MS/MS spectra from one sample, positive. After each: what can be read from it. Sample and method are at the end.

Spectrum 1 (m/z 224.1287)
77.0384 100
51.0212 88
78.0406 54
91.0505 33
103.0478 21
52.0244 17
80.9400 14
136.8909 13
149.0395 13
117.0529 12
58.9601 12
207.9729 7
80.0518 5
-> The ion is C12H18NO3+. A better scan would help confirm this. RT 0.2 min.
Annotated peaks: 51.0212 = C4H3+ | 77.0384 = C6H5+ | 117.0529 = C5H9O3+

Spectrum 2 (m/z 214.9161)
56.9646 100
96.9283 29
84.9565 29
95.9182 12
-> Likely inorganic or metal-containing ion. RT 0.3 min.

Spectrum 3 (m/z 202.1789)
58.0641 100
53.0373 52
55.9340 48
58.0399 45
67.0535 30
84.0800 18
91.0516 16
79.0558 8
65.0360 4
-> Tentative composition C11H24NO2+. RT 0.5 min.
Annotated peaks: 53.0373 = C4H5+ | 58.0641 = C3H8N+ | 67.0535 = C5H7+ | 84.0800 = C5H10N+
Structure candidates for C11H23NO2 [M+H]+, most likely first: 2-(dimethylamino)-1-(2,2-dimethyloxan-4-yl)ethanol, CN(C)CC(O)C1CCOC(C)(C)C1, p=11% | none of these, p=89%

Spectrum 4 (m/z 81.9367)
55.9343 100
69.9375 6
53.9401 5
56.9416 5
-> Likely inorganic or metal-containing ion. RT 0.6 min.

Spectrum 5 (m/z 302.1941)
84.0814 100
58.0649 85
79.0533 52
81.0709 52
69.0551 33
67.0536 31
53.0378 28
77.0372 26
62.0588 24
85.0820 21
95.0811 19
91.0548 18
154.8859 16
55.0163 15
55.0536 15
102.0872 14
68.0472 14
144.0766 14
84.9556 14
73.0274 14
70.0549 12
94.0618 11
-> C15H28NO5+; most likely C15H27NO5 as [M+H]+. No structure assigned. RT 0.7 min.
Annotated peaks: 53.0378 = C4H5+ | 55.0163 = C3H3O+ | 55.0536 = C4H7+ | 58.0649 = C3H8N+ | 62.0588 = C2H8NO+ | 67.0536 = C5H7+ | 73.0274 = C3H5O2+ | 77.0372 = C6H5+ | 79.0533 = C6H7+ | 81.0709 = C6H9+ | 84.0814 = C5H10N+ | 91.0548 = C7H7+
Structure candidates for C15H27NO5 [M+H]+, most likely first: CC1(C)CC(OC(=O)CCC(=O)O)CC(C)(C)N1CCO, p=11% | CC1(C)CC(O)CC(C)(C)N1CCOC(=O)CCC(=O)O, p=4% | none of these, p=85%

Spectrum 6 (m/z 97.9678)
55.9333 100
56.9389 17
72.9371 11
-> Likely inorganic or metal-containing ion. RT 0.9 min.

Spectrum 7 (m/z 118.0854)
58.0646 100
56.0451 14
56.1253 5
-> The ion is C5H12NO2+. RT 0.9 min.
Annotated peaks: 58.0646 = C3H8N+ (C2H4O2 lost)

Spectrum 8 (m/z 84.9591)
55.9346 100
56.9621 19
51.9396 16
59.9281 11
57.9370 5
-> Likely inorganic or metal-containing ion. RT 1.0 min.

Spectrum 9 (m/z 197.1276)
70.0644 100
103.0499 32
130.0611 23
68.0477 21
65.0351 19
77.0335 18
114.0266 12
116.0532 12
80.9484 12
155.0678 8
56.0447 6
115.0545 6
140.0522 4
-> C10H17N2O2+; most likely C10H16N2O2 as [M+H]+. No structure assigned. RT 1.1 min.
Annotated peaks: 68.0477 = C4H6N+ | 70.0644 = C4H8N+ | 103.0499 = C3H7N2O2+ (C7H10 lost) | 115.0545 = C9H7+ (CH10N2O2 lost)

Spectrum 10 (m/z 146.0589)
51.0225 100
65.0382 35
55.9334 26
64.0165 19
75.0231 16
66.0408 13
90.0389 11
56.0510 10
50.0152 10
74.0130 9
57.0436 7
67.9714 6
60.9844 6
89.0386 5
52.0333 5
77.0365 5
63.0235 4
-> The ion is C9H8NO+. A better scan would help confirm this. RT 1.1 min.
Annotated peaks: 51.0225 = C4H3+ (C5H5NO lost) | 63.0235 = C5H3+ (C4H5NO lost) | 64.0165 = C4H2N+ (C5H6O lost) | 65.0382 = C5H5+ (C4H3NO lost) | 89.0386 = C7H5+ (C2H3NO lost)

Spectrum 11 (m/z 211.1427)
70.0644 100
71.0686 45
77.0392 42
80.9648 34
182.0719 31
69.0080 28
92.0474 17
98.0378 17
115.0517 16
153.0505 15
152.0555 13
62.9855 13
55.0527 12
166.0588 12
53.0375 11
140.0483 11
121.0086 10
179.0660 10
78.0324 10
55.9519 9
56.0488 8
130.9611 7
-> The ion is C11H19N2O2+. A better scan would help confirm this. Much of the strong signal is not assigned to this ion. RT 1.2 min.

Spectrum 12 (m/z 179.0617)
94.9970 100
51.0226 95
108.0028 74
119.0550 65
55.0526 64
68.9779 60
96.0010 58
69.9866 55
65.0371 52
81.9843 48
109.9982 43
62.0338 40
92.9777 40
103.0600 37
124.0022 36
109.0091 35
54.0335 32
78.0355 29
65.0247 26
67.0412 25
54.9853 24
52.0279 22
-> C9H11N2S+; most likely C9H10N2S as [M+H]+. No structure assigned. A better scan would help confirm this. RT 1.3 min.
Annotated peaks: 51.0226 = C4H3+ | 54.0335 = C3H4N+ | 55.0526 = C4H7+ | 65.0371 = C5H5+ | 68.9779 = C3HS+

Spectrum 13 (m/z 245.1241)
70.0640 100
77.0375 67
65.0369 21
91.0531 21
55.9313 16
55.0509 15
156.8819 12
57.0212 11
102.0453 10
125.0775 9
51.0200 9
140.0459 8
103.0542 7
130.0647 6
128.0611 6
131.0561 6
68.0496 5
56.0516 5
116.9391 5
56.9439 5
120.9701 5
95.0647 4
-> By mass alone: 103.0542 C8H7+, 70.0640 C4H8N+, 68.0496 C4H6N+. Often a marker: 70.0640 (proline immonium); isomers are possible. RT 1.3 min.

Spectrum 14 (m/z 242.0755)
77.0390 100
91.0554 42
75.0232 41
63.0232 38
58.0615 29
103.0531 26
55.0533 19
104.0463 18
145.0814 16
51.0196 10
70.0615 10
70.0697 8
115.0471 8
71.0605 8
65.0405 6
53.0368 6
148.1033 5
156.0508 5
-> Ranked ion formulas (unconfirmed): C9H12N3O5+ (66% of fragment height). Top candidate: [M+H]+ of C9H11N3O5. Under C9H12N3O5+: fragments: 103.0531 C8H7+, 91.0554 C7H7+, 77.0390 C6H5+, 71.0605 C3H7N2+, 63.0232 C5H3+, 55.0533 C4H7+, 53.0368 C4H5+. RT 1.4 min.

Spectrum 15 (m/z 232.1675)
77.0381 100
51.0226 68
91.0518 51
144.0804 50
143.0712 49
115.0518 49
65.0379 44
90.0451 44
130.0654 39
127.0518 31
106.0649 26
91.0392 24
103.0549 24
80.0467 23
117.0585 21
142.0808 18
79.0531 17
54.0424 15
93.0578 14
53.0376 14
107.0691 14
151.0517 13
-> By mass alone: 144.0804 C10H10N+, 130.0654 C9H8N+, 106.0649 C7H8N+. Often a marker: 130.0654 (indole methylene); isomers are possible. RT 1.4 min.

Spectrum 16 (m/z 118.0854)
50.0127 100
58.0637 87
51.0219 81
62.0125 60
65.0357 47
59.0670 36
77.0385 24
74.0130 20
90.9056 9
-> The ion is C5H12NO2+. A better scan would help confirm this. Much of the strong signal is not assigned to this ion. RT 1.4 min.

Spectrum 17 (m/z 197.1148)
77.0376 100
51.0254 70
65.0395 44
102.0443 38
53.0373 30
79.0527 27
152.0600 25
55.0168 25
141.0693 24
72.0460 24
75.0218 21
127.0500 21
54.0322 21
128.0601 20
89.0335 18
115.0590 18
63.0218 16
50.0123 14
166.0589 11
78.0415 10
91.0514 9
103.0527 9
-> C11H17O3+; most likely C11H16O3 as [M+H]+. No structure assigned. A better scan would help confirm this. RT 1.4 min.
Annotated peaks: 53.0373 = C4H5+ | 55.0168 = C3H3O+ | 63.0218 = C5H3+ | 65.0395 = C5H5+ | 77.0376 = C6H5+ | 79.0527 = C6H7+ | 103.0527 = C8H7+ (C3H10O3 lost)

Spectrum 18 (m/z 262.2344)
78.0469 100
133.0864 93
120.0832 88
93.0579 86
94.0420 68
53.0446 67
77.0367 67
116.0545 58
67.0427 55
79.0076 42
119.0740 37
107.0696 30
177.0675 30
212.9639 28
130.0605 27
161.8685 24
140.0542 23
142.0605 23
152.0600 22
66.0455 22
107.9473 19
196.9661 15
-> Tentative composition C14H32NO3+. A better scan would help confirm this. RT 1.5 min.

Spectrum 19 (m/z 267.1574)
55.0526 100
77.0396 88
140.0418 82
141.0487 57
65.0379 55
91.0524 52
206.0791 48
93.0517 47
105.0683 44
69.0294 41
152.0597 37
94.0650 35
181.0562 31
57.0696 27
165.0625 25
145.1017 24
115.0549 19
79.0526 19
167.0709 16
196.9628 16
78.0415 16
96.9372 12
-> Tentative composition C15H23O4+. A better scan would help confirm this. Much of the strong signal is not assigned to this ion. RT 1.5 min.

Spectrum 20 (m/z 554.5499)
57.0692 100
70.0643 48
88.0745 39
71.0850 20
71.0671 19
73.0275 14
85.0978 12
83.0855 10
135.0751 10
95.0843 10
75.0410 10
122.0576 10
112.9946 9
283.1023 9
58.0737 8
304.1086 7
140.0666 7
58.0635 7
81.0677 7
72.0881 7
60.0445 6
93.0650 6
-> Tentative composition C35H72NO3+. RT 1.5 min.
Annotated peaks: 57.0692 = C4H9+ | 71.0850 = C5H11+ | 73.0275 = C3H5O2+ | 83.0855 = C6H11+ | 95.0843 = C7H11+

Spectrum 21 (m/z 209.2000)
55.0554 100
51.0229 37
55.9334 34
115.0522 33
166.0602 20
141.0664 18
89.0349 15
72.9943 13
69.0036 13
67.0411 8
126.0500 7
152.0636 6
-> The ion is C13H25N2+. A better scan would help confirm this. Much of the strong signal is not assigned to this ion. RT 1.6 min.

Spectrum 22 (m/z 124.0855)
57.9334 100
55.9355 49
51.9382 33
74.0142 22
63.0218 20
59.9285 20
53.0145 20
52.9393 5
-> Likely inorganic or metal-containing ion. A better scan would help confirm this. RT 1.7 min.

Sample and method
Species: Antarctic bacteria
MS platform: Agilent QTOF
Preparation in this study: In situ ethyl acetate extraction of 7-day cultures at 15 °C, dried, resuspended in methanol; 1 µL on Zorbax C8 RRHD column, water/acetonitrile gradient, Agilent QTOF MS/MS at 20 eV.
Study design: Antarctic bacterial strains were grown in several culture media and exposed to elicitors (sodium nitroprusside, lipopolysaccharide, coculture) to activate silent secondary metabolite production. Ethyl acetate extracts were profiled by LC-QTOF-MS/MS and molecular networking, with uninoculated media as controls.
Medium: ES
Data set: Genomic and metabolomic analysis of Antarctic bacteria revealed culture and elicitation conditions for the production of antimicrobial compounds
